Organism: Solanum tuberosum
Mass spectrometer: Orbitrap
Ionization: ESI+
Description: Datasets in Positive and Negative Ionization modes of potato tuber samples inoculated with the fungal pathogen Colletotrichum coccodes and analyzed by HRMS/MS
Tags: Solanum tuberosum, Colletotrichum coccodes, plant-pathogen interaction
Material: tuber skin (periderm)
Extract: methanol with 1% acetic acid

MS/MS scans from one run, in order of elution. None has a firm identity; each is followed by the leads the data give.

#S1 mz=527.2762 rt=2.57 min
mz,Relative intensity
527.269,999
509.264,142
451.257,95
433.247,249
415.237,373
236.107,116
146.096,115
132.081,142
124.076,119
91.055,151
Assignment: Low-mass fragments fit 146.096 C10H12N+, 132.081 C9H10N+, 124.076 C7H10NO+, 91.055 C7H7+. Ranked ion formulas (unconfirmed): C29H39N2O7+, score 0.33. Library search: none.

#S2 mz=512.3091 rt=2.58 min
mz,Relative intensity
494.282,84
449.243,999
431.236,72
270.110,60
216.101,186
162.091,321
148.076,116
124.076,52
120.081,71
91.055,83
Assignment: Low-mass fragments fit 124.076 C7H10NO+, 120.081 C8H10N+, 91.055 C7H7+. Formula: undetermined. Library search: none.

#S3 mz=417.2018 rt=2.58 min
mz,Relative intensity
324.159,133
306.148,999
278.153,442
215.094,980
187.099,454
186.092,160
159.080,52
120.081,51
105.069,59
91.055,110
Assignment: Tentative composition C22H29N2O6+. Another ion of the same compound would help confirm this.
Peak assignments: 91.055 = C7H7+; 105.069 = C8H9+; 120.081 = C8H10N+; 186.092 = C12H12NO+; 187.099 = C12H13NO+•; 215.094 = C13H13NO2+•; 278.153 = C19H20NO+; 306.148 = C20H20NO2+; 324.159 = C17H24O6+•

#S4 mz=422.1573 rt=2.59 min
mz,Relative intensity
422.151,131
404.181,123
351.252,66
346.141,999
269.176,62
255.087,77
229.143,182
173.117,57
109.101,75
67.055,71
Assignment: Tentative composition C22H25NNaO6+.
Peak assignments: 67.055 = C5H7+; 109.101 = C8H13+; 173.117 = C9H17O3+; 255.087 = C12H15O6+; 346.141 = C20H21NNaO3+ (loss of C2H4O3)

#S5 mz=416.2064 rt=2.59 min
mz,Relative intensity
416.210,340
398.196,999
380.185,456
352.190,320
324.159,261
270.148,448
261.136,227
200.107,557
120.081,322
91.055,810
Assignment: C23H30NO6+; most likely C23H29NO6 as [M+H]+. No structure assigned.
Peak assignments: 91.055 = C7H7+; 120.081 = C8H10N+; 200.107 = C13H14NO+; 261.136 = C15H19NO3+•; 270.148 = C17H20NO2+; 324.159 = C20H22NO3+ (loss of C3H8O3); 352.190 = C19H28O6+•; 398.196 = C23H28NO5+ (loss of H2O); 416.210 = precursor

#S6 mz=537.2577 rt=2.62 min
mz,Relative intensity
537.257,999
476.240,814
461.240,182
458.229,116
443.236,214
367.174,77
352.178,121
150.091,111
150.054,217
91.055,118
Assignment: Low-mass fragments fit 91.055 C7H7+. Formula: undetermined. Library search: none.

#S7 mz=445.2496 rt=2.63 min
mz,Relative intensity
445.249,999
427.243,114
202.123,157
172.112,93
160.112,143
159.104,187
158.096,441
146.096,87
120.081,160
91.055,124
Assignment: C28H33N2O3+; most likely C28H32N2O3 as [M+H]+. No structure assigned.
Peak assignments: 91.055 = C7H7+; 120.081 = C8H10N+; 146.096 = C10H12N+; 158.096 = C11H12N+; 159.104 = C11H13N+•; 160.112 = C11H14N+; 172.112 = C12H14N+; 202.123 = C13H16NO+; 445.249 = precursor

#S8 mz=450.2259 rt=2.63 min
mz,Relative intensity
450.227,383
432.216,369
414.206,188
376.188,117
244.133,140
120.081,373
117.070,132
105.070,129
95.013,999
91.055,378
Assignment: Tentative composition C27H32NO5+.
Peak assignments: 91.055 = C7H7+; 95.013 = C5H3O2+; 105.070 = C8H9+; 117.070 = C9H9+; 120.081 = C8H10N+; 244.133 = C15H18NO2+; 414.206 = C27H28NO3+ (loss of 2 H2O); 432.216 = C27H30NO4+ (loss of H2O); 450.227 = precursor

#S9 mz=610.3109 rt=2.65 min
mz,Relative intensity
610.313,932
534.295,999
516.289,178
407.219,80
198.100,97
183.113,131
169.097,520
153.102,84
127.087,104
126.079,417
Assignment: Low-mass fragments fit 127.087 C6H11N2O+. Formula: undetermined. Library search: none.

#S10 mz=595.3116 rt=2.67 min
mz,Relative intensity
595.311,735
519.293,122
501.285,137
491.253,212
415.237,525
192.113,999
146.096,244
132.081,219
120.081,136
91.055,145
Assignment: Low-mass fragments fit 132.081 C9H10N+, 120.081 C8H10N+, 91.055 C7H7+. Formula: undetermined. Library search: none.

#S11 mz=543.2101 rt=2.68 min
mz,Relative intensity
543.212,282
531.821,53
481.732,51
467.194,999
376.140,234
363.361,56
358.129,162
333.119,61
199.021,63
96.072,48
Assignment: Ranked ion formulas (unconfirmed): C29H32N2NaO7+, score 0.32. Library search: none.

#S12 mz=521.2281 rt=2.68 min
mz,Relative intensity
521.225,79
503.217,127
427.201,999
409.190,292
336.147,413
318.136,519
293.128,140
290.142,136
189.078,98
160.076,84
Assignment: Ranked ion formulas (unconfirmed): C29H33N2O7+, score 0.62. Top candidate: [M+H]+ of C29H32N2O7. If C29H33N2O7+: assigned ions: 503.217 C29H31N2O6+, 427.201 C27H27N2O3+, 293.128 C18H17N2O2+, 160.076 C10H10NO+. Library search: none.

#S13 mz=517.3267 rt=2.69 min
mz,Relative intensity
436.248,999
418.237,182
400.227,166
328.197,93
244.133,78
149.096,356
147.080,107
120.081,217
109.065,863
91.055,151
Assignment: C29H45N2O6+; most likely C29H41NO6 as [M+NH4]+. No structure assigned.
Peak assignments: 91.055 = C7H7+; 109.065 = C7H9O+; 120.081 = C8H10N+; 147.080 = C10H11O+; 149.096 = C10H13O+; 244.133 = C15H18NO2+; 400.227 = C27H30NO2+; 418.237 = C27H32NO3+ (loss of C2H13NO3); 436.248 = C27H34NO4+ (loss of C2H11NO2)

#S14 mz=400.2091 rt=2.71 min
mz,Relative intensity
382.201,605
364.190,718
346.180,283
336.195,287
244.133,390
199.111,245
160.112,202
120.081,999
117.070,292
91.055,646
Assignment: C23H30NO5+; most likely C23H29NO5 as [M+H]+. No structure assigned.
Peak assignments: 91.055 = C7H7+; 117.070 = C9H9+; 120.081 = C8H10N+; 160.112 = C11H14N+; 199.111 = C14H15O+; 244.133 = C15H18NO2+; 336.195 = C19H28O5+•; 346.180 = C23H24NO2+ (loss of 3 H2O); 382.201 = C23H28NO4+ (loss of H2O)

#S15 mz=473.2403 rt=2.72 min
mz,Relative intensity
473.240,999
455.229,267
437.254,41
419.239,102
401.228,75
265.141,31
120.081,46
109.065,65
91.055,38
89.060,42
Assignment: Ion formula C27H34N2NaO4+; adduct and structure open. Another ion of the same compound would help confirm this.

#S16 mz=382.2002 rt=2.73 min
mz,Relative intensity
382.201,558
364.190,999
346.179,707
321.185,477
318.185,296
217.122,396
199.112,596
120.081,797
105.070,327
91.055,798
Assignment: Ion formula C23H28NO4+; adduct and structure open.
Peak assignments: 91.055 = C7H7+; 105.070 = C8H9+; 120.081 = C8H10N+; 199.112 = C14H15O+; 318.185 = C22H24NO+ (loss of CH2O2 + H2O); 321.185 = C22H25O2+ (loss of CH3NO2); 382.201 = precursor

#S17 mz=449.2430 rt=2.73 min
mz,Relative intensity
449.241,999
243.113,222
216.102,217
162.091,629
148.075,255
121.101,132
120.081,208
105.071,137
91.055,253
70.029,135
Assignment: Low-mass fragments fit 121.101 C9H13+, 120.081 C8H10N+, 105.071 C8H9+, 91.055 C7H7+, 70.029 C3H4NO+. Ranked ion formulas (unconfirmed): C19H37N4O6S+, score 0.23. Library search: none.

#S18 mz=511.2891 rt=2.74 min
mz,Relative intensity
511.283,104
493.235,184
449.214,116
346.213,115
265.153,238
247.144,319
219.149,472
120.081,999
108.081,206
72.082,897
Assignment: [M+H]+ of C28H38N4O5; probably Bilaid A, CC(C)C(NC(=O)C(N)Cc1ccccc1)C(=O)NC(C(=O)NC(Cc1ccccc1)C(=O)O)C(C)C or a near isomer.
Peak assignments: 72.082 = C4H10N+; 108.081 = C7H10N+; 120.081 = C8H10N+; 219.149 = C13H19N2O+; 346.213 = C19H28N3O3+
Possible structures for C28H38N4O5 [M+H]+ (probability): Bilaid A, CC(C)C(NC(=O)C(N)Cc1ccccc1)C(=O)NC(C(=O)NC(Cc1ccccc1)C(=O)O)C(C)C (0.71); none of these (0.29)

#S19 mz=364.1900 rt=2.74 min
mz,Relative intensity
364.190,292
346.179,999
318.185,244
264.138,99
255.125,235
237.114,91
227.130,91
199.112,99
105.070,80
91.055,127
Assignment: C23H26NO3+; most likely C23H25NO3 as [M+H]+. No structure assigned.

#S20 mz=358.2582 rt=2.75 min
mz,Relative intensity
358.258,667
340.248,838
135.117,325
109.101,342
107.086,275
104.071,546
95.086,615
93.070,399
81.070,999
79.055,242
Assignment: C19H36NO5+; most likely C19H35NO5 as [M+H]+. No structure assigned. This scan alone may not settle the call.
Peak assignments: 79.055 = C6H7+; 81.070 = C6H9+; 93.070 = C7H9+; 95.086 = C7H11+; 104.071 = C4H10NO2+; 107.086 = C8H11+; 109.101 = C8H13+; 135.117 = C10H15+; 358.258 = precursor

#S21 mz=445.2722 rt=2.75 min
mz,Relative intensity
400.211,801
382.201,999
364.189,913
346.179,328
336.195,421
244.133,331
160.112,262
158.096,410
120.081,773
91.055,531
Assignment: Low-mass fragments fit 158.096 C11H12N+, 120.081 C8H10N+, 91.055 C7H7+. Formula: undetermined. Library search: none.

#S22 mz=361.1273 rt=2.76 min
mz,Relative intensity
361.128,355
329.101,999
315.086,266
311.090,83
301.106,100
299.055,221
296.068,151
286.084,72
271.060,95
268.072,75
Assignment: Tentative composition C19H21O7+.
Peak assignments: 296.068 = C17H12O5+•; 299.055 = C16H11O6+ (loss of C3H10O); 315.086 = C17H15O6+ (loss of C2H6O); 329.101 = C18H17O6+ (loss of CH4O); 361.128 = precursor

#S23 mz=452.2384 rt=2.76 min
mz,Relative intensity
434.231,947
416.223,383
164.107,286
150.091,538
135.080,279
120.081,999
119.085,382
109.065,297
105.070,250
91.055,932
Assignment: Ranked ion formulas (unconfirmed): C22H34N3O7+, score 0.69. Top candidate: [M+H]+ of C22H33N3O7. If C22H34N3O7+: peaks explained: 434.231 C22H32N3O6+, 164.107 C10H14NO+, 150.091 C9H12NO+, 135.080 C9H11O+, 120.081 C8H10N+, 119.085 C9H11+, 109.065 C7H9O+, 105.070 C8H9+, 91.055 C7H7+. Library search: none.

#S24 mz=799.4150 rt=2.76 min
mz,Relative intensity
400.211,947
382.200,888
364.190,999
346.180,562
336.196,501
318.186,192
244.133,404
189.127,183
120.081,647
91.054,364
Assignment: Possibly a dimer of the ion at 400.211. Low-mass fragments fit 120.081 C8H10N+, 91.054 C7H7+. Formula: undetermined. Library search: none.

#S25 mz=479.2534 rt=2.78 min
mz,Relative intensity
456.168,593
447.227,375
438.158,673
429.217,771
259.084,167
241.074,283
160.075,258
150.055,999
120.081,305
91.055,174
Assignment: Low-mass fragments fit 120.081 C8H10N+, 91.055 C7H7+. Formula: undetermined. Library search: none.

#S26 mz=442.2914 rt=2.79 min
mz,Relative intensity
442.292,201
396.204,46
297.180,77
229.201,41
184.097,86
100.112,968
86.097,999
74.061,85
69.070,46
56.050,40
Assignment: Tentative composition C22H40N3O6+.
Peak assignments: 69.070 = C5H9+; 74.061 = C3H8NO+; 86.097 = C5H12N+; 100.112 = C6H14N+; 184.097 = C9H14NO3+; 442.292 = precursor

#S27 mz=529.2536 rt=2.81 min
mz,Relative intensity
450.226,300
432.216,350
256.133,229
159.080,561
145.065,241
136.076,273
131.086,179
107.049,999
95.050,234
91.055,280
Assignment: Tentatively Scoparasin C, CC1CC=CC2C3OC3(C)C(C)C3C(Cc4ccc(O)cc4)NC(=O)C23OC(=O)OC=CC(C)(O)C1=O or a related isomer (C28H33NO8, [M+NH4]+).
Peak assignments: 91.055 = C7H7+; 95.050 = C6H7O+; 107.049 = C7H7O+; 131.086 = C10H11+; 136.076 = C8H10NO+; 145.065 = C10H9O+; 159.080 = C11H11O+; 256.133 = C16H18NO2+; 432.216 = C27H30NO4+ (loss of CH7NO4); 450.226 = C24H34O8+•

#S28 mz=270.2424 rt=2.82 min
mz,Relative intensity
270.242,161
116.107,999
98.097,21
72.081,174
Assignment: C16H32NO2+; most likely C16H31NO2 as [M+H]+. No structure assigned.
Peak assignments: 72.081 = C4H10N+; 116.107 = C6H14NO+; 270.242 = precursor

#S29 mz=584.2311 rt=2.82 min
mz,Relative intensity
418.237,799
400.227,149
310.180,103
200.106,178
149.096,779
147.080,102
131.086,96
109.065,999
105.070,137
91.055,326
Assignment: Low-mass fragments fit 131.086 C10H11+, 109.065 C7H9O+, 105.070 C8H9+, 91.055 C7H7+. Formula: undetermined. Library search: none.

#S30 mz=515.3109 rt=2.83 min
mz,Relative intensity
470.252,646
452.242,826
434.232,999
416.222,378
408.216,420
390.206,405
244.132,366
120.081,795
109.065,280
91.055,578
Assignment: C29H43N2O6+; most likely C29H39NO6 as [M+NH4]+. No structure assigned.
Peak assignments: 91.055 = C7H7+; 109.065 = C7H9O+; 120.081 = C8H10N+; 390.206 = C22H30O6+•; 416.222 = C27H30NO3+ (loss of C2H13NO3); 434.232 = C27H32NO4+ (loss of C2H11NO2)
